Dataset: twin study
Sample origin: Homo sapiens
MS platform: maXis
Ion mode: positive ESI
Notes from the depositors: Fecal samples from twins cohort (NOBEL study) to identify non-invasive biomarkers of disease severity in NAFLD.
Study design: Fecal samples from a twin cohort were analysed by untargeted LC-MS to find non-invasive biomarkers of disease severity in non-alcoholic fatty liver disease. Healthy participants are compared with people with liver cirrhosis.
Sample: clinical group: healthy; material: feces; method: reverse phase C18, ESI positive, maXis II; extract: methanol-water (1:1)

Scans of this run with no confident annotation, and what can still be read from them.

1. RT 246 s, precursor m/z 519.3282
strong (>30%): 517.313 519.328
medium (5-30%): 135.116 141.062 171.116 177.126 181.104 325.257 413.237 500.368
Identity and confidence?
Ion formula probably C28H48NaO7+. This ion alone may not settle the call.

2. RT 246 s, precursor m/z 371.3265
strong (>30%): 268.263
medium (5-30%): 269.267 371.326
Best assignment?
Composition C21H43N2O3+; not identified further.

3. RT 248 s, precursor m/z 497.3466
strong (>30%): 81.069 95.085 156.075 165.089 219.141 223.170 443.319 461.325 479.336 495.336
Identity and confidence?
Composition C28H49O7+; not identified further.

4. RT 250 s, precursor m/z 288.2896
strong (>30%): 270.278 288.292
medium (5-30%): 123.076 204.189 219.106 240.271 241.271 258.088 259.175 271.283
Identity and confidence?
Ion C17H38NO2+, likely [M+H]+ of C17H37NO2; structure open.
Annotated peaks: 270.278 C17H36NO+ (loss of H2O)

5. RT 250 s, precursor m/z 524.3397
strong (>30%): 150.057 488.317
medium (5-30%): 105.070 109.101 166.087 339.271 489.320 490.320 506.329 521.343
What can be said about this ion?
Tentatively Met-DCA, CSCCC(NC(=O)CCC(C)C1CCC2C3CCC4CC(O)CCC4(C)C3CC(O)C12C)C(=O)O or a related isomer (C29H49NO5S, [M+H]+). Likely class: Steroids and steroid derivatives.
Annotated peaks: 488.317 C29H46NO3S+ (loss of 2 H2O); 150.057 C5H12NO2S+; 109.101 C8H13+; 105.070 C8H9+
Ranked candidates for C29H49NO5S [M+H]+: Met-DCA, CSCCC(NC(=O)CCC(C)C1CCC2C3CCC4CC(O)CCC4(C)C3CC(O)C12C)C(=O)O: 0.10; Met-CDCA, CSCCC(NC(=O)CCC(C)C1CCC2C3C(O)CC4CC(O)CCC4(C)C3CCC12C)C(=O)O: 0.03; other: 0.87

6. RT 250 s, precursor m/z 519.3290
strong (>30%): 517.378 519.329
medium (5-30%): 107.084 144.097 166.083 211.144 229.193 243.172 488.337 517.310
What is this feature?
Composition C28H48NaO7+; not identified further. This ion alone may not settle the call.

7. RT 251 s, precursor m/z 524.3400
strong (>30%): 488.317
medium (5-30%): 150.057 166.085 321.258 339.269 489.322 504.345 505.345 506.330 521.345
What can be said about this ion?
Tentatively Met-DCA, CSCCC(NC(=O)CCC(C)C1CCC2C3CCC4CC(O)CCC4(C)C3CC(O)C12C)C(=O)O or a related isomer (C29H49NO5S, [M+H]+). Likely class: Steroids and steroid derivatives.
Annotated peaks: 488.317 C29H46NO3S+ (loss of 2 H2O); 339.269 C21H39OS+ (loss of C8H11NO4); 166.085 C9H12NO2+; 150.057 C5H12NO2S+
Ranked candidates for C29H49NO5S [M+H]+: Met-CDCA, CSCCC(NC(=O)CCC(C)C1CCC2C3C(O)CC4CC(O)CCC4(C)C3CCC12C)C(=O)O: 0.21; Met-DCA, CSCCC(NC(=O)CCC(C)C1CCC2C3CCC4CC(O)CCC4(C)C3CC(O)C12C)C(=O)O: 0.13; other: 0.66

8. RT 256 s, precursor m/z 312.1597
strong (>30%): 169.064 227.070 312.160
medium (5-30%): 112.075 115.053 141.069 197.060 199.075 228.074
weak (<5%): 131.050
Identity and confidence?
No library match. Candidate ion formulas, none certain: C14H27NNaO3S+, score 0.09. Low-mass fragments fit 141.069 C11H9+, 115.053 C9H7+, 112.075 C6H10NO+.

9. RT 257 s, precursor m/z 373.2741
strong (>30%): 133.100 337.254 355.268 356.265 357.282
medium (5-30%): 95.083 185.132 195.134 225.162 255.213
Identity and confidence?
Composition C24H37O3+; not identified further. This scan alone may not settle the call.

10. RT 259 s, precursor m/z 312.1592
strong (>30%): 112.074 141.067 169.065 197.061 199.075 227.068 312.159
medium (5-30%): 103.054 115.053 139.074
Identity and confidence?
Composition C19H22NO3+; not identified further. This scan alone may not settle the call.
Annotated peaks: 312.159 precursor; 227.068 C14H11O3+ (loss of C5H11N); 199.075 C13H11O2+ (loss of C6H11NO); 139.074 C8H11O2+ (loss of C11H11NO); 115.053 C9H7+ (loss of C10H15NO3); 112.074 C6H10NO+; 103.054 C8H7+

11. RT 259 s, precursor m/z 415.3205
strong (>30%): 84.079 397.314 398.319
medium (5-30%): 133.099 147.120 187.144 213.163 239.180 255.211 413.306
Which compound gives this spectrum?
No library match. Formula: undetermined.

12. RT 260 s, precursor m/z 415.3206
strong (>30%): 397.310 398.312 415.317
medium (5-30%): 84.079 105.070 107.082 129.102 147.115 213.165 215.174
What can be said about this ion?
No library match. Formula: undetermined. Low-mass fragments fit 129.102 C6H13N2O+.

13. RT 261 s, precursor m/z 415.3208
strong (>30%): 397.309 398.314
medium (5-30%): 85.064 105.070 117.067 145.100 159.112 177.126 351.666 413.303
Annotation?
Composition C27H43O3+; not identified further.

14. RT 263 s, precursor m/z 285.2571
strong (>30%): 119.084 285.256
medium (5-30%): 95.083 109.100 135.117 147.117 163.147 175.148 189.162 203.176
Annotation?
Ion formula probably C21H33+.

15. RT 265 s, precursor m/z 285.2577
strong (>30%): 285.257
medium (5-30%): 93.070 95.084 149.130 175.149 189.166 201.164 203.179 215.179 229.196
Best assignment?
Ion formula probably C21H33+. This scan alone may not settle the call.

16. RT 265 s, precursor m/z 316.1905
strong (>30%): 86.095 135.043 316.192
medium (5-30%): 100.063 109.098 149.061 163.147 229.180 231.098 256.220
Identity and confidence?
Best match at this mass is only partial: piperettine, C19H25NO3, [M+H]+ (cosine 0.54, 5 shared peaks). Candidate ion formulas, none certain: C19H26NO3+, score 0.50. If right, neutral C19H25NO3, [M+H]+. If C19H26NO3+: main product ions: 163.147 C12H19+, 135.043 C8H7O2+, 86.095 C5H12N+.

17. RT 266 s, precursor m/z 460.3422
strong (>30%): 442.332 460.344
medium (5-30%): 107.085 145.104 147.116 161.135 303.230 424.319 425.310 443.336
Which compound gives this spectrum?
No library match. Formula: undetermined. Losses from the precursor: 2 H2O to 424.319. Low-mass fragments fit 147.116 C11H15+, 107.085 C8H11+.

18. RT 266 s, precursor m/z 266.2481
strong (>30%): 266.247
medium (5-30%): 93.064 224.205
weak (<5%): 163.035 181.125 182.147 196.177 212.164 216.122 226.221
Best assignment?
Ion formula probably C17H32NO+. This scan alone may not settle the call.

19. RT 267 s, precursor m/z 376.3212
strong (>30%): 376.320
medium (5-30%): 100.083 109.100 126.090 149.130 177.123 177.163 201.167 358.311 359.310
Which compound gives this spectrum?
Ion formula probably C24H42NO2+.

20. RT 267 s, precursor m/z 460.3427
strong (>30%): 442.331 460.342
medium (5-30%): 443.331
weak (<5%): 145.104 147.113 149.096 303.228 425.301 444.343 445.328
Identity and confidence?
Ion formula probably C28H46NO4+.

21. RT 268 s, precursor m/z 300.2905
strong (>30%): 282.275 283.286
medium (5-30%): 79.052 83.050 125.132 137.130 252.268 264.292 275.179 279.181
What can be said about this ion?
Composition C18H38NO2+; not identified further. This scan alone may not settle the call. Some main peaks are unassigned, so the spectrum may be mixed.

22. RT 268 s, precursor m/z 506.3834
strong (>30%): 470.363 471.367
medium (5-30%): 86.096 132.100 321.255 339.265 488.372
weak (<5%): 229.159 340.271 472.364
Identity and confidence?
Composition C30H52NO5+; not identified further.

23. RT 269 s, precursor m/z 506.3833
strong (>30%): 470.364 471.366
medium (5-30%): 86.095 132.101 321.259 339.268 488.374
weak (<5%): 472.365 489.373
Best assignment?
Ion C30H52NO5+, likely [M+H]+ of C30H51NO5; structure open.

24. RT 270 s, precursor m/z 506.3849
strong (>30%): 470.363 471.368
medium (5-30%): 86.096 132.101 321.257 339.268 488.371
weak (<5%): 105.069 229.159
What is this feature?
Composition C30H52NO5+; not identified further.

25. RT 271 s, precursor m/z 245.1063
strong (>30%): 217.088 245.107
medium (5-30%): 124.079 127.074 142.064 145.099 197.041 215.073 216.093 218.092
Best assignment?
Ion formula probably C17H13N2+. This scan alone may not settle the call.

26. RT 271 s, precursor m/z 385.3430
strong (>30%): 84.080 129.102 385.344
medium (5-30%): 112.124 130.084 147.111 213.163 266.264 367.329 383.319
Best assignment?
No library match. Formula: undetermined. Low-mass fragments fit 147.111 C6H15N2O2+, 129.102 C6H13N2O+, 84.080 C5H10N+. Possible markers: 84.080 (lysine or pipecolate immonium).

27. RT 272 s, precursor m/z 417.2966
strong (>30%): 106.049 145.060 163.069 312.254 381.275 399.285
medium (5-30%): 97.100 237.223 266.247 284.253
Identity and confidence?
Ion formula probably C21H41N2O6+. This scan alone may not settle the call.

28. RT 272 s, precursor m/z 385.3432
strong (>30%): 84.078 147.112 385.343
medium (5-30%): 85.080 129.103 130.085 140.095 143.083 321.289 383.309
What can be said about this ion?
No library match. Formula: undetermined. Low-mass fragments fit 147.112 C6H15N2O2+.

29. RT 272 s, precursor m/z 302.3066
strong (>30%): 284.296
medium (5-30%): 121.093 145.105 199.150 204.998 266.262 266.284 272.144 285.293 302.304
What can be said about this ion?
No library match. Formula: undetermined. Losses from the precursor: H2O to 284.296, 2 H2O to 266.284.

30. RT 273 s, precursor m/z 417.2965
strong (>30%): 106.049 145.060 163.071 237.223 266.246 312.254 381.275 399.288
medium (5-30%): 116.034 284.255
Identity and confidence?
Ion formula probably C21H41N2O6+. This scan alone may not settle the call.

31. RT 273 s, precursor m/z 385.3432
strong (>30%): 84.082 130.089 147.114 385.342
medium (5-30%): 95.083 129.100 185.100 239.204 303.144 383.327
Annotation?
Composition C22H45N2O3+; not identified further. This scan alone may not settle the call.

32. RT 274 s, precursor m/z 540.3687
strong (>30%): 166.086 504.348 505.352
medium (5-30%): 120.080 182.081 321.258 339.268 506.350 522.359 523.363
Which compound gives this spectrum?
Composition C33H50NO5+; not identified further.

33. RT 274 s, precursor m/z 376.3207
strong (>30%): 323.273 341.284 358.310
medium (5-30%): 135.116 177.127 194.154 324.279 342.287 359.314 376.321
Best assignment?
Composition C24H42NO2+; not identified further. This scan alone may not settle the call.

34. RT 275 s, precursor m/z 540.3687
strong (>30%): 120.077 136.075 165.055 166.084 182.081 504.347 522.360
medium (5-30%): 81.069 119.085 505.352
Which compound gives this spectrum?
Ion C33H50NO5+, likely [M+H]+ of C33H49NO5; structure open.
